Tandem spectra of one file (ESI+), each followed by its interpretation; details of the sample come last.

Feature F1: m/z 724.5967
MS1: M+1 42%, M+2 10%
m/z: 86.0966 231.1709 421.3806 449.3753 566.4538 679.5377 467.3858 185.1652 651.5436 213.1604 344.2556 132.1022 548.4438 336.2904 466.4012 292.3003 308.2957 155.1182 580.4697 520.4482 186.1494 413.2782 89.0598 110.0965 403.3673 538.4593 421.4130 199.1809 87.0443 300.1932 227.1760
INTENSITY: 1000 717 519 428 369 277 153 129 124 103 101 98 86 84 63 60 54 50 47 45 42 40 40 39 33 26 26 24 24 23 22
Losses from the precursor: C2H7N to 679.5377. By mass alone: 155.1182 C8H15N2O+, 132.1022 C6H14NO2+, 86.0966 C5H12N+. Eluted at 245 s. Collision energy 35.

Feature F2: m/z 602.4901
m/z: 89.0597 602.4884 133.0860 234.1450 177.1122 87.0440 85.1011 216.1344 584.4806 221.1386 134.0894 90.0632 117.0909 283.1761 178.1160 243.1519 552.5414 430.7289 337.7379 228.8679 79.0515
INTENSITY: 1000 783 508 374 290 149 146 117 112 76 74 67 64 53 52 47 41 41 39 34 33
By mass alone: 117.0909 C6H13O2+, 89.0597 C4H9O2+, 87.0440 C4H7O2+, 85.1011 C6H13+. The spectrum may be mixed. Eluted at 246 s. Collision energy 35.

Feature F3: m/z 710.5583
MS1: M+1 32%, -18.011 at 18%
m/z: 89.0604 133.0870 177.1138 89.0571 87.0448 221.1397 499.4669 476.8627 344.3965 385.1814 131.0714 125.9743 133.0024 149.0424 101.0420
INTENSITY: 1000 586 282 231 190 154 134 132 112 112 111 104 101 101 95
Best ion formula, uncertain: C41H76NO8+. A better scan would help confirm this. Eluted at 247 s. Collision energy 35.

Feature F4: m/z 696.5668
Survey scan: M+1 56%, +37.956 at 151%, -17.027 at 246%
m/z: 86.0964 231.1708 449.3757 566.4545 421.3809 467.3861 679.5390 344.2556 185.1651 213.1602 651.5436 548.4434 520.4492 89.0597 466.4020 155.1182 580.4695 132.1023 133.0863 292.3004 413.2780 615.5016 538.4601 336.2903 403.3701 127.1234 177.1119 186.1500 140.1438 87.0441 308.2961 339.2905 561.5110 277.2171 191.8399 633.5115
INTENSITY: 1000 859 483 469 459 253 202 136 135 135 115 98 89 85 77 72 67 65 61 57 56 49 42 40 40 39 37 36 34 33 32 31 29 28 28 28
Ion C38H74N5O6+, likely [M+NH4]+ of C38H70N4O6; structure open. Estimated probability 0.89. Eluted at 247 s. Collision energy 35.
Annotated peaks: m/z 679.5390 C38H71N4O6+ loss of NH3 | m/z 651.5436 C37H71N4O5+ loss of CH3NO | m/z 580.4695 C33H62N3O5+ | m/z 548.4434 C32H58N3O4+ | m/z 467.3861 C27H51N2O4+ | m/z 449.3757 C27H49N2O3+ | m/z 421.3809 C26H49N2O2+ | m/z 403.3701 C26H47N2O+ | m/z 336.2903 C21H38NO2+ | m/z 292.3004 C20H38N+ | m/z 231.1708 C11H23N2O3+ | m/z 213.1602 C11H21N2O2+ | m/z 185.1651 C10H21N2O+ | m/z 155.1182 C8H15N2O+ | m/z 132.1023 C6H14NO2+ | m/z 86.0964 C5H12N+

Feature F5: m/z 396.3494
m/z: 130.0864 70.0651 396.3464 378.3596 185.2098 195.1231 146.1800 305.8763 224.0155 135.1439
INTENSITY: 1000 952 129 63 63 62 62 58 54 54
Best ion formula, uncertain: C24H46NO3+. A better scan would help confirm this. Estimated probability 0.69. Eluted at 248 s. Collision energy 35.
Candidates for C24H45NO3 [M+H]+, with the chance of each: 10% CCCCCCCCCCCCCCOC(=O)C1CCCN1C(=O)CCCC | 90% other
Annotated peaks: m/z 396.3464 C24H46NO3+ precursor | m/z 130.0864 C6H12NO2+ | m/z 70.0651 C4H8N+

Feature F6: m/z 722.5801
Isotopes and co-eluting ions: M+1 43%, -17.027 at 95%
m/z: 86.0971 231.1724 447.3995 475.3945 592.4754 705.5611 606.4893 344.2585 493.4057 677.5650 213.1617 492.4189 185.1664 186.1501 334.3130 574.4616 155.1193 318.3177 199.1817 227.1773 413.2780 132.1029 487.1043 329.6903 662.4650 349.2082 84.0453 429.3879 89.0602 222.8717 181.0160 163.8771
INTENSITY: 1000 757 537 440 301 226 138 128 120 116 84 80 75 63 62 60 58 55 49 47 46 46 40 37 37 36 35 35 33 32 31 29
Ion C40H76N5O6+, likely [M+NH4]+ of C40H72N4O6; structure open. Estimated probability 0.73. Eluted at 249 s. Collision energy 35.
Annotated peaks: m/z 606.4893 C38H62N4O2+• | m/z 344.2585 C22H34NO2+ | m/z 231.1724 C14H21N3+• | m/z 132.1029 C6H14NO2+ | m/z 86.0971 C5H12N+

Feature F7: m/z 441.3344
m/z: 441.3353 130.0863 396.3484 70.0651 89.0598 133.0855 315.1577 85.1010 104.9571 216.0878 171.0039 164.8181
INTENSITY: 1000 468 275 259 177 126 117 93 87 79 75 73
By mass alone: 130.0863 C6H12NO2+, 89.0598 C4H9O2+, 85.1010 C6H13+, 70.0651 C4H8N+. The spectrum may be mixed. Eluted at 249 s. Collision energy 35.

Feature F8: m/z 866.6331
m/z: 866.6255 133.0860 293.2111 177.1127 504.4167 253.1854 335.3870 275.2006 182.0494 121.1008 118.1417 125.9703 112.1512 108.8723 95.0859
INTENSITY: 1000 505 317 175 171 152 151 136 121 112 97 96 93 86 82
By mass alone: 121.1008 C9H13+, 95.0859 C7H11+. Eluted at 251 s. Collision energy 35.

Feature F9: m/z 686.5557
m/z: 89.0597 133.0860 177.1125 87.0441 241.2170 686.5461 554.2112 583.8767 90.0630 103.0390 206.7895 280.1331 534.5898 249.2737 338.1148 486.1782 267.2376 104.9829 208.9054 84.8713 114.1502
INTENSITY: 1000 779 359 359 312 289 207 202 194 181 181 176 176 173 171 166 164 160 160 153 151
By mass alone: 103.0390 C4H7O3+, 89.0597 C4H9O2+, 87.0441 C4H7O2+. Ranked ion formulas (unconfirmed): C39H76NO8+, score 0.12. The spectrum may be mixed. Eluted at 252 s. Collision energy 35.

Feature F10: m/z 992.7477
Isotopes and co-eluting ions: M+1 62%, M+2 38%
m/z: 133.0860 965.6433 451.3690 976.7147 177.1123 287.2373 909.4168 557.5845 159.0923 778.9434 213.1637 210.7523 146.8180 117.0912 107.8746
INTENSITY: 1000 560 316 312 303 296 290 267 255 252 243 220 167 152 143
By mass alone: 159.0923 C10H11N2+, 117.0912 C6H13O2+. Eluted at 252 s. Collision energy 35.

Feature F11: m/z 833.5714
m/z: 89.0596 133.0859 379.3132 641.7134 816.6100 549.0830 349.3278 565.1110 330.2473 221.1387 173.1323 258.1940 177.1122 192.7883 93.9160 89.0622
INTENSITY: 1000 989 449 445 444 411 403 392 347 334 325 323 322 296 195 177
Best ion formula, uncertain: C46H83NaO9P+. This ion alone may not settle the call. Estimated probability 0.50. Eluted at 253 s. Collision energy 35.
Annotated peaks: m/z 173.1323 C13H17+

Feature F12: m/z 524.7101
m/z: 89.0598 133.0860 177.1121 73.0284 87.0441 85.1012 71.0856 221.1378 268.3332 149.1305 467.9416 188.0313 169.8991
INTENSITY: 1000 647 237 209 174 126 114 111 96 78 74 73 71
By mass alone: 89.0598 C4H9O2+, 87.0441 C4H7O2+, 85.1012 C6H13+, 73.0284 C3H5O2+, 71.0856 C5H11+. The spectrum may be mixed. Eluted at 253 s. Collision energy 35.

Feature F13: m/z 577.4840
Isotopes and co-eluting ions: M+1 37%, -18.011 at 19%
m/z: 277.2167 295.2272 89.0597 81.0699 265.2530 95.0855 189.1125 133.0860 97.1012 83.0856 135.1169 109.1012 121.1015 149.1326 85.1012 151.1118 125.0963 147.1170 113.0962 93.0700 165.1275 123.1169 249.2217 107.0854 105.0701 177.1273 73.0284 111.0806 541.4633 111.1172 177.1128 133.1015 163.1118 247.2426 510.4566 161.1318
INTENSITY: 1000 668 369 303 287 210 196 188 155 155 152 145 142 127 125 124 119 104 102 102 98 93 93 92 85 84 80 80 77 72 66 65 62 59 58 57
Best ion formula, uncertain: C36H65O5+. This spectrum alone may not be enough to confirm it. Estimated probability 0.81. Eluted at 255 s. Collision energy 35.
Annotated peaks: m/z 541.4633 C36H61O3+ loss of 2 H2O | m/z 295.2272 C18H31O3+ | m/z 277.2167 C18H29O2+ | m/z 265.2530 C18H33O+ | m/z 249.2217 C17H29O+ | m/z 247.2426 C18H31+ | m/z 189.1125 C9H17O4+ | m/z 177.1273 C12H17O+ | m/z 165.1275 C11H17O+ | m/z 163.1118 C11H15O+ | m/z 161.1318 C12H17+ | m/z 151.1118 C10H15O+ | m/z 149.1326 C11H17+ | m/z 147.1170 C11H15+ | m/z 135.1169 C10H15+ | m/z 125.0963 C8H13O+ | m/z 123.1169 C9H15+ | m/z 121.1015 C9H13+ | m/z 113.0962 C7H13O+ | m/z 111.1172 C8H15+ | m/z 111.0806 C7H11O+ | m/z 109.1012 C8H13+ | m/z 107.0854 C8H11+ | m/z 105.0701 C8H9+ | m/z 97.1012 C7H13+ | m/z 95.0855 C7H11+ | m/z 93.0700 C7H9+ | m/z 85.1012 C6H13+ | m/z 83.0856 C6H11+ | m/z 81.0699 C6H9+ | m/z 73.0284 C3H5O2+

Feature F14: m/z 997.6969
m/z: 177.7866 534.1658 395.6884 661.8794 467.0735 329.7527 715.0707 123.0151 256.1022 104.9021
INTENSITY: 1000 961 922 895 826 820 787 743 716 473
Best ion formula, uncertain: C57H98NaO12+. This ion alone may not settle the call. Some main peaks are unassigned, so the spectrum may be mixed. Eluted at 255 s. Collision energy 35.

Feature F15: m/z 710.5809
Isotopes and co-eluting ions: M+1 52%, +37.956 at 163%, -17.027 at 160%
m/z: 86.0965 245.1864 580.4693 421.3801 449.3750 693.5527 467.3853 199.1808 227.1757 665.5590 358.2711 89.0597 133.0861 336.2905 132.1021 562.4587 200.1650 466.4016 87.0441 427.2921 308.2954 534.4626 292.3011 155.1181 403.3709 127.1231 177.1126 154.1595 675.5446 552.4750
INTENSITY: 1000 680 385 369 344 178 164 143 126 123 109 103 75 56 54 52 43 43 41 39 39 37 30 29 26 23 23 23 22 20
Best ion formula, uncertain: C39H76N5O6+. Estimated probability 0.62. Eluted at 256 s. Collision energy 35.
Candidates for C39H72N4O6 [M+NH4]+, with the chance of each: 10% CCCCCCCCCCCCC1CC(=O)NC(CC(C)C)C(=O)NC(CC(C)C)C(=O)NC(CC(C)C)C(=O)NC(CC(C)C)C(=O)O1 (in silico) | 90% other
Annotated peaks: m/z 693.5527 C39H73N4O6+ loss of NH3 | m/z 665.5590 C38H73N4O5+ loss of CH3NO | m/z 580.4693 C33H62N3O5+ | m/z 562.4587 C33H60N3O4+ | m/z 467.3853 C27H51N2O4+ | m/z 466.4016 C27H52N3O3+ | m/z 449.3750 C27H49N2O3+ | m/z 421.3801 C26H49N2O2+ | m/z 358.2711 C18H36N3O4+ | m/z 336.2905 C21H38NO2+ | m/z 245.1864 C12H25N2O3+ | m/z 227.1757 C12H23N2O2+ | m/z 200.1650 C11H22NO2+ | m/z 199.1808 C11H23N2O+ | m/z 132.1021 C6H14NO2+ | m/z 87.0441 C4H7O2+ | m/z 86.0965 C5H12N+

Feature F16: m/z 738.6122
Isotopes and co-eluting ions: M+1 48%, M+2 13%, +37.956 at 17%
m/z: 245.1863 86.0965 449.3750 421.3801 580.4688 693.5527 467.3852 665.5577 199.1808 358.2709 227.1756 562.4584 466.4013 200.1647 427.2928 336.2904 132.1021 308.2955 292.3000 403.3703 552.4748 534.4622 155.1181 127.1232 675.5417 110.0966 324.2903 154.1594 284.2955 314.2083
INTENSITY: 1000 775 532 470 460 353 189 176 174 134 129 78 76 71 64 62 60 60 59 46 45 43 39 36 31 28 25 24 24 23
Losses from the precursor: C2H7N to 693.5527. By mass alone: 132.1021 C6H14NO2+, 86.0965 C5H12N+. Eluted at 257 s. Collision energy 35.

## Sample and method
Instrument: Obitrap ID-X Tribrid
Study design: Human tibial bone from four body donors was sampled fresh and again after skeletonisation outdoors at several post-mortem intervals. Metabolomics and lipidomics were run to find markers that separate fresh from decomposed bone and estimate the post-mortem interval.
Run type: pooled QC
Method: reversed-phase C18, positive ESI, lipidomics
Sample: material: Bone
Title: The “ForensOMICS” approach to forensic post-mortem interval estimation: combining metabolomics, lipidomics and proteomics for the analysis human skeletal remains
